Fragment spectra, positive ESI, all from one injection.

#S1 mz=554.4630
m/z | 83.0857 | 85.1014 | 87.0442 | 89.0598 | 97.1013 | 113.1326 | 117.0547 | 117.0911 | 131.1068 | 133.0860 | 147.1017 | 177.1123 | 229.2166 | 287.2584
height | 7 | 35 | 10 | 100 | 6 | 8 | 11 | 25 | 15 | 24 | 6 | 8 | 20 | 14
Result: Tentatively CCCCCCCCCCCCCCCOCCOCCOCCOCCOCCOCCOCCO or a related isomer (C29H60O8, [M+NH4]+). Likely class: Organooxygen compounds. RT 678 s.
Assigned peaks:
  83.0857 = C6H11+
  85.1014 = C6H13+
  87.0442 = C4H7O2+
  97.1013 = C7H13+
  113.1326 = C8H17+
  117.0547 = C5H9O3+
  117.0911 = C6H13O2+
  131.1068 = C7H15O2+
  147.1017 = C7H15O3+
  229.2166 = C14H29O2+
  287.2584 = C17H35O3+

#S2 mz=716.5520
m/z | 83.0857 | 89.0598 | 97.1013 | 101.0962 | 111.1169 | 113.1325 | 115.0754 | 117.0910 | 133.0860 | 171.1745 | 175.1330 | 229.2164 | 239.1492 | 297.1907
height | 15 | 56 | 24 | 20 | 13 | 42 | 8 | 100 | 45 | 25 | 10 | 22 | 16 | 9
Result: Ion C36H78NO12+, likely [M+NH4]+ of C36H74O12; structure open. RT 664 s.
Possible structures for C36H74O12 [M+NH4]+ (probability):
  CCCCCCCCOCC(C)OCC(C)OCC(C)OCC(C)OCC(C)OCC(C)OCCOCCOCCOCCOCCO (in silico) (0.19)
  none of these (0.81)
Assigned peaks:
  83.0857 = C6H11+
  89.0598 = C4H9O2+
  97.1013 = C7H13+
  101.0962 = C6H13O+
  111.1169 = C8H15+
  113.1325 = C8H17+
  115.0754 = C6H11O2+
  117.0910 = C6H13O2+
  171.1745 = C11H23O+
  175.1330 = C9H19O3+
  229.2164 = C14H29O2+
  239.1492 = C10H23O6+
  297.1907 = C13H29O7+

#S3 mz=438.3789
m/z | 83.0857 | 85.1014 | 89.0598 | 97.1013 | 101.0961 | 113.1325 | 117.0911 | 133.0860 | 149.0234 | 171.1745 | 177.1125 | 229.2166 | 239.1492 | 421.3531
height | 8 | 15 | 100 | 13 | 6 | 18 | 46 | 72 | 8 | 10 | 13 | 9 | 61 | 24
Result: Tentatively 2-[2-[2-[2-(2-tridecoxyethoxy)ethoxy]ethoxy]ethoxy]ethanol, CCCCCCCCCCCCCOCCOCCOCCOCCOCCO or a related isomer (C23H48O6, [M+NH4]+). Likely class: Organooxygen compounds. RT 669 s.
Possible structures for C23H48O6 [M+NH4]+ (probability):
  2-[2-[2-[2-(2-tridecoxyethoxy)ethoxy]ethoxy]ethoxy]ethanol, CCCCCCCCCCCCCOCCOCCOCCOCCOCCO (0.29)
  none of these (0.71)
Assigned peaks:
  83.0857 = C6H11+
  85.1014 = C6H13+
  97.1013 = C7H13+
  101.0961 = C6H13O+
  113.1325 = C8H17+
  117.0911 = C6H13O2+
  171.1745 = C11H23O+
  229.2166 = C14H29O2+
  239.1492 = C10H23O6+
  421.3531 = C23H49O6+

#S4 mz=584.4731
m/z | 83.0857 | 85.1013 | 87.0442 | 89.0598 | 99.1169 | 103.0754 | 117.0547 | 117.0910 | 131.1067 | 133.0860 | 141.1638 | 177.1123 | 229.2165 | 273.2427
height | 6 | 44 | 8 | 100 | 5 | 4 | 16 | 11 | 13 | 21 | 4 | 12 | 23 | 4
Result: Tentatively CCCCCCCCCCCCCCOCCOCCOCCOCCOCCOCCOCCOCCO or a related isomer (C30H62O9, [M+NH4]+). RT 663 s.
Assigned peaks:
  83.0857 = C6H11+
  85.1013 = C6H13+
  87.0442 = C4H7O2+
  89.0598 = C4H9O2+
  99.1169 = C7H15+
  117.0547 = C5H9O3+
  117.0910 = C6H13O2+
  131.1067 = C7H15O2+
  177.1123 = C8H17O4+
  229.2165 = C14H29O2+

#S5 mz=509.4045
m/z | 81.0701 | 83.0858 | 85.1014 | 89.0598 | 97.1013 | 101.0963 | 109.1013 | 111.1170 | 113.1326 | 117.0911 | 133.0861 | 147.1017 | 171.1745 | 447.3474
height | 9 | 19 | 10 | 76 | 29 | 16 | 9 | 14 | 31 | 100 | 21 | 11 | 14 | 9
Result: Ion C27H57O8+, likely [M+H]+ of C27H56O8; structure open. Likely class: Organooxygen compounds. A better scan would help confirm this. RT 658 s.
Possible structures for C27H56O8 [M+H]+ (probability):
  CCCCCCCCCCCCCOCCOCCOCCOCCOCCOCCOCCO (0.10)
  CC(C)CCCCCCCCCCOCCOCCOCCOCCOCCOCCOCCO (0.08)
  none of these (0.82)
Assigned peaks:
  81.0701 = C6H9+
  83.0858 = C6H11+
  85.1014 = C6H13+
  97.1013 = C7H13+
  101.0963 = C6H13O+
  109.1013 = C8H13+
  111.1170 = C8H15+
  113.1326 = C8H17+
  117.0911 = C6H13O2+
  147.1017 = C7H15O3+
  171.1745 = C11H23O+

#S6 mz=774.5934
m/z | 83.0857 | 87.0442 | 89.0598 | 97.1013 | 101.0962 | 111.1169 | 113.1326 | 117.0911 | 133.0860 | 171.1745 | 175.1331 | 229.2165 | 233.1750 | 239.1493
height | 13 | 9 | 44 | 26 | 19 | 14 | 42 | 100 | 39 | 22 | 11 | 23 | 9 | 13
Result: Tentatively CCCCCCCCCCCCCCCOCCOCCOCCOCCOCCOCCOCCOCCOCCOCCOCCOCCO or a related isomer (C39H80O13, [M+NH4]+). Likely class: Organooxygen compounds. RT 674 s.
Assigned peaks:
  83.0857 = C6H11+
  87.0442 = C4H7O2+
  89.0598 = C4H9O2+
  97.1013 = C7H13+
  101.0962 = C6H13O+
  111.1169 = C8H15+
  113.1326 = C8H17+
  117.0911 = C6H13O2+
  171.1745 = C11H23O+
  175.1331 = C9H19O3+
  229.2165 = C14H29O2+
  233.1750 = C12H25O4+
  239.1493 = C10H23O6+

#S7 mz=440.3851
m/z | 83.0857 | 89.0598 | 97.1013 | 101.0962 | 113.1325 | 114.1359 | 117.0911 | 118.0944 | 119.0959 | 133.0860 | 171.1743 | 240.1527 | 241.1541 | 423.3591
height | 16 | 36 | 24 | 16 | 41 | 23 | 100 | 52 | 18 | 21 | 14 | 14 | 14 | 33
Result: Tentative composition C25H50N3O3+. RT 662 s.
Assigned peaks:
  83.0857 = C6H11+
  97.1013 = C7H13+
  101.0962 = C6H13O+
  113.1325 = C8H17+
  117.0911 = C6H13O2+
  171.1743 = C11H23O+
  241.1541 = C12H21N2O3+
  423.3591 = C25H47N2O3+

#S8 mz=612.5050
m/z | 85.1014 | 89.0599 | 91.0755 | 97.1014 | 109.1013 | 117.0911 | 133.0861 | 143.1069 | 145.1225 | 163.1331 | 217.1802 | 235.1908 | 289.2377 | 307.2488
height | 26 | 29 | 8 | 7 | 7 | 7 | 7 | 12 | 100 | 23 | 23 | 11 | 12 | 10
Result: Ion C32H70NO9+, likely [M+NH4]+ of C32H66O9; structure open. RT 677 s.
Possible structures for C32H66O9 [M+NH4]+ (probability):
  CCC(O)COC(CC)COC(CC)COC(CC)COC(CC)COC(CC)COC(CC)COC(CC)CO (0.10)
  OCCCCOCCCCOCCCCOCCCCOCCCCOCCCCOCCCCOCCCCO (0.07)
  none of these (0.83)
Assigned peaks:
  85.1014 = C6H13+
  91.0755 = C4H11O2+
  97.1014 = C7H13+
  109.1013 = C8H13+
  117.0911 = C6H13O2+
  143.1069 = C8H15O2+
  145.1225 = C8H17O2+
  163.1331 = C8H19O3+
  217.1802 = C12H25O3+
  235.1908 = C12H27O4+
  289.2377 = C16H33O4+
  307.2488 = C16H35O5+

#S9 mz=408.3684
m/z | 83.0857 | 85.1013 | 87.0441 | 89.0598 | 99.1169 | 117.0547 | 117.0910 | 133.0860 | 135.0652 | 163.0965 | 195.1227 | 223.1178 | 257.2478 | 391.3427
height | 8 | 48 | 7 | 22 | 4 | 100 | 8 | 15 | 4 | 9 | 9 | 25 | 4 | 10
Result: Tentatively 2-[2-[2-(2-tetradecoxyethoxy)ethoxy]ethoxy]ethanol, CCCCCCCCCCCCCCOCCOCCOCCOCCO or a related isomer (C22H46O5, [M+NH4]+). A better scan would help confirm this. RT 670 s.
Possible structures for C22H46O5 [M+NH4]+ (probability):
  2-[2-[2-(2-tetradecoxyethoxy)ethoxy]ethoxy]ethanol, CCCCCCCCCCCCCCOCCOCCOCCOCCO (0.58)
  none of these (0.42)
Assigned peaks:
  83.0857 = C6H11+
  85.1013 = C6H13+
  87.0441 = C4H7O2+
  99.1169 = C7H15+
  117.0547 = C5H9O3+
  117.0910 = C6H13O2+
  135.0652 = C5H11O4+
  163.0965 = C7H15O4+
  195.1227 = C8H19O5+
  391.3427 = C22H47O5+

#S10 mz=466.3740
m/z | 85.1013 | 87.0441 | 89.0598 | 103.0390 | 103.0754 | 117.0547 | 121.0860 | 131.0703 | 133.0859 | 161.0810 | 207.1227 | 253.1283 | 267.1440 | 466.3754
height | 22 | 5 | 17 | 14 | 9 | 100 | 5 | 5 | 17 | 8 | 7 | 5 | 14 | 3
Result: Tentatively CCCCCCCCCCCCCOCCOCCOCCOCCOCC(=O)OC or a related isomer (C24H48O7, [M+NH4]+). RT 667 s.
Possible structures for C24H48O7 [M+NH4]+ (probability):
  CCCCCCCCCCCCCOCCOCCOCCOCCOCC(=O)OC (0.62)
  none of these (0.38)
Assigned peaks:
  85.1013 = C6H13+
  87.0441 = C4H7O2+
  103.0390 = C4H7O3+
  103.0754 = C5H11O2+
  117.0547 = C5H9O3+
  121.0860 = C5H13O3+
  131.0703 = C6H11O3+
  161.0810 = C7H13O4+
  207.1227 = C9H19O5+
  253.1283 = C10H21O7+
  267.1440 = C11H23O7+
  466.3754 = C24H52NO7+ precursor

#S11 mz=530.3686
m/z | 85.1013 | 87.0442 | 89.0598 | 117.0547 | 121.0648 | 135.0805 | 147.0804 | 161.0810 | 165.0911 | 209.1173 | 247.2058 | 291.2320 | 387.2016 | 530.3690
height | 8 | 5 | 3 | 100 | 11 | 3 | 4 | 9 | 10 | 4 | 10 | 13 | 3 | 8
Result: Tentatively CCCCCCCCCc1ccc(OCCOCCOCCOCCOCCOCC(=O)OC)cc1 or a related isomer (C28H48O8, [M+NH4]+). RT 656 s.
Possible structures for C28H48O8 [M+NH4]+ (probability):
  CCCCCCCCCc1ccc(OCCOCCOCCOCCOCCOCC(=O)OC)cc1 (0.27)
  CCCCCCC(C)(C)c1ccc(OCCOCCOCCOCCOCCOCC(=O)OC)cc1 (in silico) (0.09)
  none of these (0.64)
Assigned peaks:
  85.1013 = C6H13+
  87.0442 = C4H7O2+
  117.0547 = C5H9O3+
  121.0648 = C8H9O+
  147.0804 = C10H11O+
  161.0810 = C7H13O4+
  165.0911 = C10H13O2+
  247.2058 = C17H27O+
  291.2320 = C19H31O2+
  530.3690 = C28H52NO8+ precursor

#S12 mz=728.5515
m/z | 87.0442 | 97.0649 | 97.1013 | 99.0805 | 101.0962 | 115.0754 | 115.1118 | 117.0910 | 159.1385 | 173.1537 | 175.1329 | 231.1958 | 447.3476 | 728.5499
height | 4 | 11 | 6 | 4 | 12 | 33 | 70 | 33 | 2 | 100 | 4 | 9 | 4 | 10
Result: Tentative composition C37H78NO12+. This ion alone may not settle the call. RT 668 s.
Assigned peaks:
  87.0442 = C4H7O2+
  97.0649 = C6H9O+
  97.1013 = C7H13+
  101.0962 = C6H13O+
  115.0754 = C6H11O2+
  115.1118 = C7H15O+
  117.0910 = C6H13O2+
  173.1537 = C10H21O2+
  231.1958 = C13H27O3+
  728.5499 = C37H78NO12+ precursor

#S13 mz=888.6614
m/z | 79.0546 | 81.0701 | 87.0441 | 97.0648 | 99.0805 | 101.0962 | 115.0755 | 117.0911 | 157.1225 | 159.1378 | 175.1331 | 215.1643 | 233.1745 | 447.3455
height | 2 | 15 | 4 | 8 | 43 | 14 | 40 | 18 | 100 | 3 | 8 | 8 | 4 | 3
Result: Fragments with one fitting formula: 157.1225 C9H17O2+, 117.0911 C6H13O2+, 115.0755 C6H11O2+, 101.0962 C6H13O+, 99.0805 C6H11O+, 97.0648 C6H9O+, 81.0701 C6H9+. RT 669 s.

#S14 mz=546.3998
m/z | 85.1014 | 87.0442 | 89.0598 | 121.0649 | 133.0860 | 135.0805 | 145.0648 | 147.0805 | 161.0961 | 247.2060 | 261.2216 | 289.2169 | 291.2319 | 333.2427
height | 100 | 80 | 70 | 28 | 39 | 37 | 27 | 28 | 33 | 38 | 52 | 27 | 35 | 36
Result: Fragments with one fitting formula: 135.0805 C9H11O+, 121.0649 C8H9O+, 89.0598 C4H9O2+, 87.0442 C4H7O2+, 85.1014 C6H13+. Ranked ion formulas (unconfirmed): C29H56NO8+ 0.46. RT 663 s.

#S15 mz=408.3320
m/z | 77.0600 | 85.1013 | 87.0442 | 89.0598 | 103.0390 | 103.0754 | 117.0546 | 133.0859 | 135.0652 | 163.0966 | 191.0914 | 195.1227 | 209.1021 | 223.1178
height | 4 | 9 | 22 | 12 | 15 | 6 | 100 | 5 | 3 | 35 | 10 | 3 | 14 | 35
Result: Likely methyl 2-[2-[2-(2-dodecoxyethoxy)ethoxy]ethoxy]acetate, CCCCCCCCCCCCOCCOCCOCCOCC(=O)OC or a close isomer (C21H42O6, [M+NH4]+). RT 658 s.
Possible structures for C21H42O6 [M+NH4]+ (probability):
  methyl 2-[2-[2-(2-dodecoxyethoxy)ethoxy]ethoxy]acetate, CCCCCCCCCCCCOCCOCCOCCOCC(=O)OC (0.71)
  none of these (0.29)
Assigned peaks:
  85.1013 = C6H13+
  87.0442 = C4H7O2+
  103.0390 = C4H7O3+
  103.0754 = C5H11O2+
  117.0546 = C5H9O3+
  163.0966 = C7H15O4+
  191.0914 = C8H15O5+
  209.1021 = C8H17O6+
  223.1178 = C9H19O6+

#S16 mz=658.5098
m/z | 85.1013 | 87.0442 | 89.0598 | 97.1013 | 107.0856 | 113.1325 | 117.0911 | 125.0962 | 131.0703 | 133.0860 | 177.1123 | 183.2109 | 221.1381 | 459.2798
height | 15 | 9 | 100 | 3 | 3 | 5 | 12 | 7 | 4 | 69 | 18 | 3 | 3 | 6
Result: Tentatively C13-Alcohol-10-ethoxylate, CCCCCCCCCCCCCOCCOCCOCCOCCOCCOCCOCCOCCOCCOCCO or a related isomer (C33H68O11, [M+NH4]+). RT 657 s.
Possible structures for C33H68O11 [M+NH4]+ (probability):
  C13-Alcohol-10-ethoxylate, CCCCCCCCCCCCCOCCOCCOCCOCCOCCOCCOCCOCCOCCOCCO (0.27)
  CC(C)CCCCCCCCCCOCCOCCOCCOCCOCCOCCOCCOCCOCCOCCO (0.05)
  none of these (0.68)
Assigned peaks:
  85.1013 = C6H13+
  87.0442 = C4H7O2+
  89.0598 = C4H9O2+
  113.1325 = C8H17+
  117.0911 = C6H13O2+
  125.0962 = C8H13O+
  177.1123 = C8H17O4+
  459.2798 = C20H43O11+

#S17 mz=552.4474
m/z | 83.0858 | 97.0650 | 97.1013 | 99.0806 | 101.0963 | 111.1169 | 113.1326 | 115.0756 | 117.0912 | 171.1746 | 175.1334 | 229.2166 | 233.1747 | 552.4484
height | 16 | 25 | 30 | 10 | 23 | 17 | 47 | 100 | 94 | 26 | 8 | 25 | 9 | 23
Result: Ion C29H62NO8+, likely [M+NH4]+ of C29H58O8; structure open. RT 681 s.
Assigned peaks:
  83.0858 = C6H11+
  97.0650 = C6H9O+
  97.1013 = C7H13+
  99.0806 = C6H11O+
  101.0963 = C6H13O+
  111.1169 = C8H15+
  113.1326 = C8H17+
  115.0756 = C6H11O2+
  117.0912 = C6H13O2+
  171.1746 = C11H23O+
  175.1334 = C9H19O3+
  229.2166 = C14H29O2+
  233.1747 = C12H25O4+
  552.4484 = C29H62NO8+ precursor

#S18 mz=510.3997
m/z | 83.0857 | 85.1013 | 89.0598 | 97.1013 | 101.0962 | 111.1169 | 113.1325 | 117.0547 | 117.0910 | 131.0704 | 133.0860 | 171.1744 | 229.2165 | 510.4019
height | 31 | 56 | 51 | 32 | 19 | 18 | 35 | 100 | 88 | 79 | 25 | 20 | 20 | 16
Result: Ion C26H56NO8+, likely [M+NH4]+ of C26H52O8; structure open. RT 675 s.
Assigned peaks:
  83.0857 = C6H11+
  85.1013 = C6H13+
  89.0598 = C4H9O2+
  97.1013 = C7H13+
  101.0962 = C6H13O+
  111.1169 = C8H15+
  113.1325 = C8H17+
  117.0547 = C5H9O3+
  117.0910 = C6H13O2+
  131.0704 = C6H11O3+
  171.1744 = C11H23O+
  229.2165 = C14H29O2+
  510.4019 = C26H56NO8+ precursor

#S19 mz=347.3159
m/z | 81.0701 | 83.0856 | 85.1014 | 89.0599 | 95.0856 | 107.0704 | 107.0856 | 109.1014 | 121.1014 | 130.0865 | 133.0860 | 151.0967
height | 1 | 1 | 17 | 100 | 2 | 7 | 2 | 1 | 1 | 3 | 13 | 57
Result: Likely 2-[2-(2-tetradecoxyethoxy)ethoxy]ethanol, CCCCCCCCCCCCCCOCCOCCOCCO or a close isomer (C20H42O4, [M+H]+). RT 679 s.
Possible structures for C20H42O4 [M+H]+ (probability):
  2-[2-(2-tetradecoxyethoxy)ethoxy]ethanol, CCCCCCCCCCCCCCOCCOCCOCCO (0.72)
  none of these (0.28)
Assigned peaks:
  85.1014 = C6H13+
  107.0704 = C4H11O3+
  151.0967 = C6H15O4+

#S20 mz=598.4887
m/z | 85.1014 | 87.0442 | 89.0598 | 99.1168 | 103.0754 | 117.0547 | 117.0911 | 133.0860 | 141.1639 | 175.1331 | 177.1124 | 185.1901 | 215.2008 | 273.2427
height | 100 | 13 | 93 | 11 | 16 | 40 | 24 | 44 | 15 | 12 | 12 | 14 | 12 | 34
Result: Tentatively CCCCCCCCCCCCCCCOCCOCCOCCOCCOCCOCCOCCOCCO or a related isomer (C31H64O9, [M+NH4]+). Likely class: Organooxygen compounds. RT 675 s.
Assigned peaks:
  85.1014 = C6H13+
  87.0442 = C4H7O2+
  99.1168 = C7H15+
  103.0754 = C5H11O2+
  117.0547 = C5H9O3+
  117.0911 = C6H13O2+
  141.1639 = C10H21+
  175.1331 = C9H19O3+
  185.1901 = C12H25O+
  215.2008 = C13H27O2+
  273.2427 = C16H33O3+

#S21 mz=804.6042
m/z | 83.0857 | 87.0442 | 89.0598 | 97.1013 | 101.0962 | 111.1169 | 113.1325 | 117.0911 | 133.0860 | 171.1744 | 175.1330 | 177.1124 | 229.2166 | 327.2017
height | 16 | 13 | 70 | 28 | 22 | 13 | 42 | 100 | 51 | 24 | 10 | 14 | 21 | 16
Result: Ion C40H86NO14+, likely [M+NH4]+ of C40H82O14; structure open. RT 662 s.
Possible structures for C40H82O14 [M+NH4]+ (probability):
  CCCCCCCCOCC(C)OCC(C)OCC(C)OCC(C)OCC(C)OCC(C)OCCOCCOCCOCCOCCOCCOCCO (in silico) (0.21)
  none of these (0.79)
Assigned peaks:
  83.0857 = C6H11+
  87.0442 = C4H7O2+
  89.0598 = C4H9O2+
  97.1013 = C7H13+
  101.0962 = C6H13O+
  111.1169 = C8H15+
  113.1325 = C8H17+
  117.0911 = C6H13O2+
  171.1744 = C11H23O+
  175.1330 = C9H19O3+
  177.1124 = C8H17O4+
  229.2166 = C14H29O2+
  327.2017 = C14H31O8+

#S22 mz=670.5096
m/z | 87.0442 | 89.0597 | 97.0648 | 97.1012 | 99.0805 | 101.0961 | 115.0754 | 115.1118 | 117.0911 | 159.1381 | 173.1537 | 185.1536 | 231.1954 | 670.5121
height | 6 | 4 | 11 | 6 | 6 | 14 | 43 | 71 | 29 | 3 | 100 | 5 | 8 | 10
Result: Ion C34H72NO11+, likely [M+NH4]+ of C34H68O11; structure open. RT 660 s.
Assigned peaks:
  87.0442 = C4H7O2+
  89.0597 = C4H9O2+
  97.0648 = C6H9O+
  97.1012 = C7H13+
  99.0805 = C6H11O+
  101.0961 = C6H13O+
  115.0754 = C6H11O2+
  115.1118 = C7H15O+
  117.0911 = C6H13O2+
  173.1537 = C10H21O2+
  185.1536 = C11H21O2+
  231.1954 = C13H27O3+
  670.5121 = C34H72NO11+ precursor

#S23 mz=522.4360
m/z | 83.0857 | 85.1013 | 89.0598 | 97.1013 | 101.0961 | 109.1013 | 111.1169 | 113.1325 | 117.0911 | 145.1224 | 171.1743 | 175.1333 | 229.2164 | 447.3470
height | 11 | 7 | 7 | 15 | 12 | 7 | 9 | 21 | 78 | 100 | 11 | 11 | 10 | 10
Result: Tentative composition C28H60NO7+. This ion alone may not settle the call. RT 674 s.
Assigned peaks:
  83.0857 = C6H11+
  85.1013 = C6H13+
  97.1013 = C7H13+
  101.0961 = C6H13O+
  109.1013 = C8H13+
  111.1169 = C8H15+
  113.1325 = C8H17+
  117.0911 = C6H13O2+
  145.1224 = C8H17O2+
  171.1743 = C11H23O+
  175.1333 = C9H19O3+
  229.2164 = C14H29O2+

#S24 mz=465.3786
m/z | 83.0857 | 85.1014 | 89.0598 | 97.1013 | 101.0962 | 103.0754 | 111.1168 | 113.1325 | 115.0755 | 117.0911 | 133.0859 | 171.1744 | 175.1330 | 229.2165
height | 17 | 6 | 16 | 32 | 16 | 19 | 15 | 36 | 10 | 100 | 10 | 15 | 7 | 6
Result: Tentative composition C25H53O7+. RT 659 s.
Assigned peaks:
  83.0857 = C6H11+
  85.1014 = C6H13+
  97.1013 = C7H13+
  101.0962 = C6H13O+
  103.0754 = C5H11O2+
  111.1168 = C8H15+
  113.1325 = C8H17+
  115.0755 = C6H11O2+
  117.0911 = C6H13O2+
  171.1744 = C11H23O+
  175.1330 = C9H19O3+
  229.2165 = C14H29O2+

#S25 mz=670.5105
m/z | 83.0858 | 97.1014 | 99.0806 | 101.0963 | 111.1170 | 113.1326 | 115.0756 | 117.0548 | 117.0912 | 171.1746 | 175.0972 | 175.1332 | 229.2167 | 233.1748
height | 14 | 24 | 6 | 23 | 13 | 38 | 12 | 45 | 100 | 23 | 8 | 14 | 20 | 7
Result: Ion C34H72NO11+, likely [M+NH4]+ of C34H68O11; structure open. RT 680 s.
Assigned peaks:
  83.0858 = C6H11+
  97.1014 = C7H13+
  99.0806 = C6H11O+
  101.0963 = C6H13O+
  111.1170 = C8H15+
  113.1326 = C8H17+
  115.0756 = C6H11O2+
  117.0548 = C5H9O3+
  117.0912 = C6H13O2+
  171.1746 = C11H23O+
  175.0972 = C8H15O4+
  175.1332 = C9H19O3+
  229.2167 = C14H29O2+
  233.1748 = C12H25O4+

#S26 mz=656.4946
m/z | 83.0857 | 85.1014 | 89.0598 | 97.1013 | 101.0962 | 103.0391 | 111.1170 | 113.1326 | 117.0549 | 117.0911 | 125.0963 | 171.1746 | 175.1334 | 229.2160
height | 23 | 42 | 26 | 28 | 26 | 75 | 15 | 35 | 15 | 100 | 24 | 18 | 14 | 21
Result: Ion C33H70NO11+, likely [M+NH4]+ of C33H66O11; structure open. A better scan would help confirm this. RT 671 s.
Assigned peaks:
  83.0857 = C6H11+
  85.1014 = C6H13+
  89.0598 = C4H9O2+
  97.1013 = C7H13+
  101.0962 = C6H13O+
  103.0391 = C4H7O3+
  111.1170 = C8H15+
  113.1326 = C8H17+
  117.0549 = C5H9O3+
  117.0911 = C6H13O2+
  125.0963 = C8H13O+
  171.1746 = C11H23O+
  175.1334 = C9H19O3+
  229.2160 = C14H29O2+

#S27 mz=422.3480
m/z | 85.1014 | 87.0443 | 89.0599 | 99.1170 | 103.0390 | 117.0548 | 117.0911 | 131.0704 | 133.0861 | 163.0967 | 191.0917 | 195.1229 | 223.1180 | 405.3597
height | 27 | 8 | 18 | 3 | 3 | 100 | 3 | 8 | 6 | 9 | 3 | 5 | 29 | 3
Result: Tentatively methyl 2-[2-[2-(2-tridecoxyethoxy)ethoxy]ethoxy]acetate, CCCCCCCCCCCCCOCCOCCOCCOCC(=O)OC or a related isomer (C22H44O6, [M+NH4]+). RT 679 s.
Possible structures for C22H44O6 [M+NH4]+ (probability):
  methyl 2-[2-[2-(2-tridecoxyethoxy)ethoxy]ethoxy]acetate, CCCCCCCCCCCCCOCCOCCOCCOCC(=O)OC (0.61)
  none of these (0.39)
Assigned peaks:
  85.1014 = C6H13+
  87.0443 = C4H7O2+
  117.0548 = C5H9O3+
  131.0704 = C6H11O3+
  163.0967 = C7H15O4+
  195.1229 = C8H19O5+
  223.1180 = C9H19O6+

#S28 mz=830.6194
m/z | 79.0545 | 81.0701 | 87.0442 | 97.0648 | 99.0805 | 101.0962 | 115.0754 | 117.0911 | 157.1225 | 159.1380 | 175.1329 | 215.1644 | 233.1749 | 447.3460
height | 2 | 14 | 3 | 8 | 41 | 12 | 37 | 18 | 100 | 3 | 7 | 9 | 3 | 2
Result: Tentative composition C42H88NO14+. RT 659 s.
Possible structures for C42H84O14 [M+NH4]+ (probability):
  C=CCOCC(C)OCC(C)OCC(C)OCC(C)OCC(C)OCC(C)OCC(C)OCC(C)OCC(C)OCC(C)OCC(C)OCC(C)OCC(C)O (in silico) (0.15)
  none of these (0.85)
Assigned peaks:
  81.0701 = C6H9+
  97.0648 = C6H9O+
  99.0805 = C6H11O+
  101.0962 = C6H13O+
  115.0754 = C6H11O2+
  117.0911 = C6H13O2+
  157.1225 = C9H17O2+
  175.1329 = C9H19O3+
  215.1644 = C12H23O3+

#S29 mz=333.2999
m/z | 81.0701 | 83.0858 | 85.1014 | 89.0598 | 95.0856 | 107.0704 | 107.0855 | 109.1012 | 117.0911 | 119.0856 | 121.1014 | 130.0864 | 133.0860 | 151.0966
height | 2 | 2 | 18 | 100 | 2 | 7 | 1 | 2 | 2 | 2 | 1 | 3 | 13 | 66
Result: Tentatively 2-[2-(2-tridecoxyethoxy)ethoxy]ethanol, CCCCCCCCCCCCCOCCOCCOCCO or a related isomer (C19H40O4, [M+H]+). RT 664 s.
Possible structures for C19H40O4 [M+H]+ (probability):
  2-[2-(2-tridecoxyethoxy)ethoxy]ethanol, CCCCCCCCCCCCCOCCOCCOCCO (0.61)
  2-[2-[2-(11-methyldodecoxy)ethoxy]ethoxy]ethanol, CC(C)CCCCCCCCCCOCCOCCOCCO (0.04)
  none of these (0.35)
Assigned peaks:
  85.1014 = C6H13+
  107.0704 = C4H11O3+
  151.0966 = C6H15O4+

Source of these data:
Source given for the study: environmental samples
Instrument: Q Exactive
Material: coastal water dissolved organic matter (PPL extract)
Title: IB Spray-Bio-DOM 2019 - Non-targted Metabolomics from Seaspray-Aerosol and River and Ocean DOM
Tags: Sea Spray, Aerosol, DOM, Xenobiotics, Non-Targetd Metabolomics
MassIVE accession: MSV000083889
